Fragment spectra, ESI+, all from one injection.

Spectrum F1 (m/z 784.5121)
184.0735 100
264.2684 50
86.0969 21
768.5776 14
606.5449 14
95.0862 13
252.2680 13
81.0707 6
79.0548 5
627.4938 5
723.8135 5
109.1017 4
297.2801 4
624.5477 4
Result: Tentative composition C42H75NO10P+. Likely class: Glycerophospholipids. (p = 0.89). tR 15.3 min.
Peak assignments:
- 79.0548 = C6H7+
- 81.0707 = C6H9+
- 86.0969 = C5H12N+
- 95.0862 = C7H11+
- 109.1017 = C8H13+
- 627.4938 = C40H68O3P+ (loss of C2H7NO7)

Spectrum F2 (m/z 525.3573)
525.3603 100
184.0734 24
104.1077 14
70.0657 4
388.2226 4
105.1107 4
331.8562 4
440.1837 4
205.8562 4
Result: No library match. No confident formula. Low-mass fragments fit 104.1077 C5H14NO+, 70.0657 C4H8N+. Commonly read as 104.1077 (choline), 70.0657 (proline immonium), though other structures fit. tR 15.3 min.

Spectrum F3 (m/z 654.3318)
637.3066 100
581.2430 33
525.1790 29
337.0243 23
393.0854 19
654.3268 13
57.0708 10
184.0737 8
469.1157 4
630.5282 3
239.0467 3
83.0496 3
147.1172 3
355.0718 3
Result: Tentatively CC(C)(C)c1ccc(OP2(=O)OCC3(CO2)COP(=O)(Oc2ccc(C(C)(C)C)cc2C(C)(C)C)OC3)c(C(C)(C)C)c1 (C33H50O8P2, [M+NH4]+). Likely class: Organic phosphoric acids and derivatives. (p = 0.65). tR 15.3 min.
Peak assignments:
- 57.0708 = C4H9+
- 337.0243 = C11H15O8P2+
- 581.2430 = C29H43O8P2+ (loss of C4H11N)
- 637.3066 = C33H51O8P2+ (loss of NH3)
- 654.3268 = precursor
Chance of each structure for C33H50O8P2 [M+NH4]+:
- CC(C)(C)c1ccc(OP2(=O)OCC3(CO2)COP(=O)(Oc2ccc(C(C)(C)C)cc2C(C)(C)C)OC3)c(C(C)(C)C)c1 (0.65)
- none of these (0.35)

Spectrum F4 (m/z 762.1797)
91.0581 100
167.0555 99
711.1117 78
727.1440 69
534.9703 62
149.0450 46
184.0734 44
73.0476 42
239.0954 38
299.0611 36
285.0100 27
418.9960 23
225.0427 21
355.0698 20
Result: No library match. No confident formula. Precursor loses H2O + NH3 to 727.1440. tR 15.3 min.

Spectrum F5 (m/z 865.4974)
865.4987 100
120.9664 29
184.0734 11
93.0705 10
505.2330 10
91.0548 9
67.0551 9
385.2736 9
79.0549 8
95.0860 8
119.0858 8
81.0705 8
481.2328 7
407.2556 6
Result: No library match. No confident formula. Low-mass fragments fit 119.0858 C9H11+, 95.0860 C7H11+, 93.0705 C7H9+, 91.0548 C7H7+, 81.0705 C6H9+, 79.0549 C6H7+, 67.0551 C5H7+. Commonly read as 91.0548 (benzyl or tropylium), though other structures fit. tR 15.3 min.

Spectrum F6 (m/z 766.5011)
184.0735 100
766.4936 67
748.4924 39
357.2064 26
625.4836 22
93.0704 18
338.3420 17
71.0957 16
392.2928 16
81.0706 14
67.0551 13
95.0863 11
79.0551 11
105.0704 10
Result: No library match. No confident formula. Precursor loses H2O to 748.4924, C2H8NO4P to 625.4836. Low-mass fragments fit 105.0704 C8H9+, 95.0863 C7H11+, 93.0704 C7H9+, 81.0706 C6H9+, 79.0551 C6H7+, 67.0551 C5H7+. tR 15.3 min.

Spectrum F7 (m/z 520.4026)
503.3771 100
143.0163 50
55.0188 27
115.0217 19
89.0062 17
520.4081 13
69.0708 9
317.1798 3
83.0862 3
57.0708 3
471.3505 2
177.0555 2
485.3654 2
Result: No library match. Formula candidates: C28H58NO5S+ (72% of fragment height). Under C28H58NO5S+: fragments: 503.3771 C28H55O5S+, 143.0163 C6H7O2S+, 115.0217 C5H7OS+, 89.0062 C3H5OS+, 69.0708 C5H9+, 55.0188 C3H3O+. Precursor loses NH3 to 503.3771. tR 15.3 min.

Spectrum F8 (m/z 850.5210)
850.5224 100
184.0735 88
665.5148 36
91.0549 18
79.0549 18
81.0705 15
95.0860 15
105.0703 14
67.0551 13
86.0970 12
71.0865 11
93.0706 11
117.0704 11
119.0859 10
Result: Likely formula C46H76NO11P ([M+H]+, ion C46H77NO11P+). Likely class: Glycerophospholipids. (p = 0.80). tR 15.3 min.
Peak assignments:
- 67.0551 = C5H7+
- 71.0865 = C5H11+
- 79.0549 = C6H7+
- 81.0705 = C6H9+
- 86.0970 = C5H12N+
- 91.0549 = C7H7+
- 93.0706 = C7H9+
- 95.0860 = C7H11+
- 105.0703 = C8H9+
- 117.0704 = C9H9+
- 119.0859 = C9H11+
- 850.5224 = precursor

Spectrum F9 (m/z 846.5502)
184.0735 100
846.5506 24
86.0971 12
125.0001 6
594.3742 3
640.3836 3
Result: Tentatively the lipid PC 36:4;O4 (C44H80NO12P, [M+H]+). (p = 0.51). tR 15.4 min.
Peak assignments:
- 86.0971 = C5H12N+
- 125.0001 = C2H6O4P+
- 846.5506 = precursor

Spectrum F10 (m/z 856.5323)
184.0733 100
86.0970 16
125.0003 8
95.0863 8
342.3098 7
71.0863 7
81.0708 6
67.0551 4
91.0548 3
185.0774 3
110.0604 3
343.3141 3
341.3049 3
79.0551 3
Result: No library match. No confident formula. Low-mass fragments fit 95.0863 C7H11+, 86.0970 C5H12N+, 81.0708 C6H9+, 71.0863 C5H11+. tR 15.3 min.

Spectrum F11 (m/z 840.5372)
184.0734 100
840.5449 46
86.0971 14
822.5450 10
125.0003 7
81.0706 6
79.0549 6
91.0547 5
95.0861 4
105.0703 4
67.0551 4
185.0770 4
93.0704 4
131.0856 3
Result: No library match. No confident formula. Low-mass fragments fit 86.0971 C5H12N+, 81.0706 C6H9+, 79.0549 C6H7+. tR 15.3 min.

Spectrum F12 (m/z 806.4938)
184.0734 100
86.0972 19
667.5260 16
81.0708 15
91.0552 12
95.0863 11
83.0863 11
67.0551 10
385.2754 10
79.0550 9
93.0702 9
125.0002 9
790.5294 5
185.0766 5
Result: Tentative composition C42H74NNaO10P+. This ion alone may not settle the call. (p = 0.87). tR 15.4 min.
Peak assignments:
- 67.0551 = C5H7+
- 79.0550 = C6H7+
- 81.0708 = C6H9+
- 83.0863 = C6H11+
- 86.0972 = C5H12N+
- 91.0552 = C7H7+
- 93.0702 = C7H9+
- 95.0863 = C7H11+
- 385.2754 = C25H37O3+

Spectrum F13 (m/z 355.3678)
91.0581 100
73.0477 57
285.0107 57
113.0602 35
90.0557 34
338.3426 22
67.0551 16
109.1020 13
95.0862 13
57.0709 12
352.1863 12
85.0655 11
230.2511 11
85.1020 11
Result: Ion formula C22H47N2O+; adduct and structure open. A better scan would help confirm this. Some main peaks are unassigned, so the spectrum may be mixed. tR 15.3 min.

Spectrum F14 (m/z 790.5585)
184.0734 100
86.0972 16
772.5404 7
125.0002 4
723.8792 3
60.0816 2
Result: Tentatively the lipid PC 34:2;O2 (C42H80NO10P, [M+H]+). (p = 0.62). tR 15.4 min.
Peak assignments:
- 86.0972 = C5H12N+

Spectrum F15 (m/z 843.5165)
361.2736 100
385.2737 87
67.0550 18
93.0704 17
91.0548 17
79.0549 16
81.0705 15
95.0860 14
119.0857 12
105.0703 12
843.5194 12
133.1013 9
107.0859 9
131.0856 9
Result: Tentative composition C48H76O10P+. Likely class: Glycerophospholipids. (p = 0.82). tR 15.3 min.
Peak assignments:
- 67.0550 = C5H7+
- 79.0549 = C6H7+
- 81.0705 = C6H9+
- 91.0548 = C7H7+
- 93.0704 = C7H9+
- 95.0860 = C7H11+
- 105.0703 = C8H9+
- 107.0859 = C8H11+
- 119.0857 = C9H11+
- 131.0856 = C10H11+
- 133.1013 = C10H13+
- 843.5194 = precursor

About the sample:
Organism: Mus musculus
Mass spectrometer: Q Exactive
Extract: chloroform lipid extract, 3x diluted
Method: reverse phase LC, Q Exactive, positive mode
Material: whole brain
Genotype: wild type
Data set: MetaboLights MTBLS378 - GNPS FDR-controlled metabolite annotation for high-resolution imaging mass spectrometry imaging MS (LC-MS assay)
